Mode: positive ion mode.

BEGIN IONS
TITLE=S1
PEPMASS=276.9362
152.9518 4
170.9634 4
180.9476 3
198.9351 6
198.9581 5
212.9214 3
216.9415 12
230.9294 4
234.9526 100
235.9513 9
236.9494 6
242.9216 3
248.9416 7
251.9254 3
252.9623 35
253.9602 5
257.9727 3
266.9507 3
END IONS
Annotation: Likely inorganic or metal-containing ion. Estimated probability 0.80. Observed at 1.3 min.

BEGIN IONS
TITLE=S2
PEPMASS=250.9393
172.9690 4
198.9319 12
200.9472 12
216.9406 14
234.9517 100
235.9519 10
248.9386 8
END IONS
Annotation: Likely inorganic or metal-containing ion. Estimated probability 0.80. Observed at 1.4 min.

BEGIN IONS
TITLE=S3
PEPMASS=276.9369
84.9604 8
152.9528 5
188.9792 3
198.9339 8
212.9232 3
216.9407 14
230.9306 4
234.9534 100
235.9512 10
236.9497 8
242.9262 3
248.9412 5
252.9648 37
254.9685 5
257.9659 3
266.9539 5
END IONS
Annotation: Likely inorganic or metal-containing ion. Estimated probability 0.80. Observed at 1.4 min.

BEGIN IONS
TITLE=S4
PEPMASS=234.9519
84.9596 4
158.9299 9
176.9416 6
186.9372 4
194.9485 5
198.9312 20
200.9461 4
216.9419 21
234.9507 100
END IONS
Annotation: Likely inorganic or metal-containing ion. Estimated probability 0.80. Observed at 1.4 min.

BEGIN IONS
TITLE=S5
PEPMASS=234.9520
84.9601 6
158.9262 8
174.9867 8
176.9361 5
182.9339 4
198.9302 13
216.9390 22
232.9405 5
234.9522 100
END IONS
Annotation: Likely inorganic or metal-containing ion. Estimated probability 0.80. Observed at 1.5 min.

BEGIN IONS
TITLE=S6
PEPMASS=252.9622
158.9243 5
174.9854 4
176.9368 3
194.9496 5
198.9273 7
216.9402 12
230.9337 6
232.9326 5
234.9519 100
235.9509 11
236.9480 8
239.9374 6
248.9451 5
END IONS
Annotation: Likely inorganic or metal-containing ion. Estimated probability 0.80. Observed at 1.6 min.

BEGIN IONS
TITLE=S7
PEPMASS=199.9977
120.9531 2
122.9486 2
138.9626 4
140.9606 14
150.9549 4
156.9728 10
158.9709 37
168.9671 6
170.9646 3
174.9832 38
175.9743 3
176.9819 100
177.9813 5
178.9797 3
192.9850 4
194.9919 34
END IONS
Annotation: Likely inorganic or metal-containing ion. Estimated probability 0.80. Observed at 1.6 min.

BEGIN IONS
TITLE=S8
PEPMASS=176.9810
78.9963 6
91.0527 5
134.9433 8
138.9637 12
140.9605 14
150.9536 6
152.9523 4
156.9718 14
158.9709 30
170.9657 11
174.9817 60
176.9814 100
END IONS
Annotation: Likely inorganic or metal-containing ion. A better scan would help confirm this. Estimated probability 0.74. Observed at 1.8 min.

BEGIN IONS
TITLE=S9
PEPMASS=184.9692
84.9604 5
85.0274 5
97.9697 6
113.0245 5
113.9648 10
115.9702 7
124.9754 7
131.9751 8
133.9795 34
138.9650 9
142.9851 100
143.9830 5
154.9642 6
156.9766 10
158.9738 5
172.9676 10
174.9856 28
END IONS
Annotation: Likely inorganic or metal-containing ion. Estimated probability 0.80. Observed at 1.8 min.

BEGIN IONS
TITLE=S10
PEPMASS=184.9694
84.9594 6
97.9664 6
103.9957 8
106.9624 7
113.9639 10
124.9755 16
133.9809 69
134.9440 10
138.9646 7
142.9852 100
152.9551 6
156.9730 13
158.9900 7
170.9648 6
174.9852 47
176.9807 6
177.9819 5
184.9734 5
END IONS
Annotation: Likely inorganic or metal-containing ion. Estimated probability 0.80. Observed at 1.9 min.

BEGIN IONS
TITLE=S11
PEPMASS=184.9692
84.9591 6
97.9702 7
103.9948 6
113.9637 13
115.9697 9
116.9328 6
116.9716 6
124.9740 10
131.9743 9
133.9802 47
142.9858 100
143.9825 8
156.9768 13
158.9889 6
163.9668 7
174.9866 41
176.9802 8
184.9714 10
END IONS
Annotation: Likely inorganic or metal-containing ion. Estimated probability 0.80. Observed at 1.9 min.

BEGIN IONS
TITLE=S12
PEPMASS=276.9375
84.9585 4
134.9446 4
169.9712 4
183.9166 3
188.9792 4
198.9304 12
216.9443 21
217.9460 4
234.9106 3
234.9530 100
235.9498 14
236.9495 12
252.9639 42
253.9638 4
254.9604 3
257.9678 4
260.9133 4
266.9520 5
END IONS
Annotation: Likely inorganic or metal-containing ion. Estimated probability 0.80. Observed at 2.0 min.

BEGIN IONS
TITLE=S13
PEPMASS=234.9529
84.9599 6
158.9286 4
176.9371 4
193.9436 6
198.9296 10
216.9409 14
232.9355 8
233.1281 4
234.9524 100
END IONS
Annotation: Likely inorganic or metal-containing ion. Estimated probability 0.80. Observed at 2.0 min.

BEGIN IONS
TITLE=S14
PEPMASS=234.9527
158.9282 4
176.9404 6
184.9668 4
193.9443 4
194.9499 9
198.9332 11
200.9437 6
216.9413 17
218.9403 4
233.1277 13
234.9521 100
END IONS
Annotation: Likely inorganic or metal-containing ion. Estimated probability 0.80. Observed at 2.0 min.

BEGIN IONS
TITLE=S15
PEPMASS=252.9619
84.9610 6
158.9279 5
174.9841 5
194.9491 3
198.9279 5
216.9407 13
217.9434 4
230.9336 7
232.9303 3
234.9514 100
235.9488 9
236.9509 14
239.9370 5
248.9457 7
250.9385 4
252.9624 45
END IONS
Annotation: Likely inorganic or metal-containing ion. Estimated probability 0.80. Observed at 2.0 min.

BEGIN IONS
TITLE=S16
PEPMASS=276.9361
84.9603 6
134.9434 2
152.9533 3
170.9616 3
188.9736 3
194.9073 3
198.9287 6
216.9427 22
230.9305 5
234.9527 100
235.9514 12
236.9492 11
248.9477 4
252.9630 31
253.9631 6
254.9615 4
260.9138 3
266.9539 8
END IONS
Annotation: Likely inorganic or metal-containing ion. Estimated probability 0.80. Observed at 2.0 min.

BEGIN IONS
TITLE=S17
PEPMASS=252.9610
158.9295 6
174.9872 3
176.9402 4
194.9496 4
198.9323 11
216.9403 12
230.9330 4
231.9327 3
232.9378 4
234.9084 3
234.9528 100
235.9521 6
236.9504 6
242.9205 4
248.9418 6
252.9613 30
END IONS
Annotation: Likely inorganic or metal-containing ion. Estimated probability 0.80. Observed at 2.1 min.

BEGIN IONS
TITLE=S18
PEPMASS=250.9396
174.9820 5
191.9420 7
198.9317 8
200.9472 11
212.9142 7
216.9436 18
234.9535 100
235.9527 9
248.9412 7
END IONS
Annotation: Likely inorganic or metal-containing ion. Estimated probability 0.80. Observed at 2.1 min.

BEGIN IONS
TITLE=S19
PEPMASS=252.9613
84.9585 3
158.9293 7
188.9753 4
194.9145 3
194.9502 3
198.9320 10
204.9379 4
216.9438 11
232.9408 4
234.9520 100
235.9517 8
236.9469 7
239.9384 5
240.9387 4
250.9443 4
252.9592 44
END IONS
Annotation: Likely inorganic or metal-containing ion. Estimated probability 0.80. Observed at 2.1 min.

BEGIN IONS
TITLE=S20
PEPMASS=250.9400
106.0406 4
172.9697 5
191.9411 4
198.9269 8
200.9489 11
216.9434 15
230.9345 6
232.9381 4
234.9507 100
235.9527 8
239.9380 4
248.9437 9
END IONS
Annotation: Likely inorganic or metal-containing ion. Estimated probability 0.80. Observed at 2.1 min.

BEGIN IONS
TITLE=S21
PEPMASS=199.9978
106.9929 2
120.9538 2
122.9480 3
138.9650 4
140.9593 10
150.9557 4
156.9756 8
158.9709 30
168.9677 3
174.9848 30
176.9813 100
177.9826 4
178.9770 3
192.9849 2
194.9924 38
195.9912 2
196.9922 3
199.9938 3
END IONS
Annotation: Likely inorganic or metal-containing ion. Estimated probability 0.80. Observed at 2.1 min.

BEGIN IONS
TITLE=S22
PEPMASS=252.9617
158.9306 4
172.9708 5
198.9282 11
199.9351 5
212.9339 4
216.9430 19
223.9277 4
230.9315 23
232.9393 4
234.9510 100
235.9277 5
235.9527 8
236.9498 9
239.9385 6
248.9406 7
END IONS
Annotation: Likely inorganic or metal-containing ion. Estimated probability 0.80. Observed at 2.2 min.

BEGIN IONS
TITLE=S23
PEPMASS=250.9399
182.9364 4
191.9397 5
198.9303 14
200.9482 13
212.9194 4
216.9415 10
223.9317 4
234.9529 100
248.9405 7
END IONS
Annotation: Likely inorganic or metal-containing ion. Estimated probability 0.80. Observed at 2.2 min.

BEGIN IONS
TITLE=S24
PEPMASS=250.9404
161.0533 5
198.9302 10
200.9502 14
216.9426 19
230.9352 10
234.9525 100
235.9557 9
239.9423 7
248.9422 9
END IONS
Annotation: Likely inorganic or metal-containing ion. Estimated probability 0.80. Observed at 2.3 min.

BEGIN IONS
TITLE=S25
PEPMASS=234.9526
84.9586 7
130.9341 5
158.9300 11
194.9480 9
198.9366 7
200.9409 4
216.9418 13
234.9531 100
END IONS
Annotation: Likely inorganic or metal-containing ion. Estimated probability 0.80. Observed at 2.3 min.

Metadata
Organism or sample type: Mus musculus
Acquired on: impact
Preparation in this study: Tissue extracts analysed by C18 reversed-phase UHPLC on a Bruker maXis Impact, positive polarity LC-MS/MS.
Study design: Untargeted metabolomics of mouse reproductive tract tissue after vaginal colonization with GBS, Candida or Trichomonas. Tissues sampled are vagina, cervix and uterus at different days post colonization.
Treatment: Trichomonas colonization
Method: C18 RP-UHPLC positive maXis Impact
Material: vagina
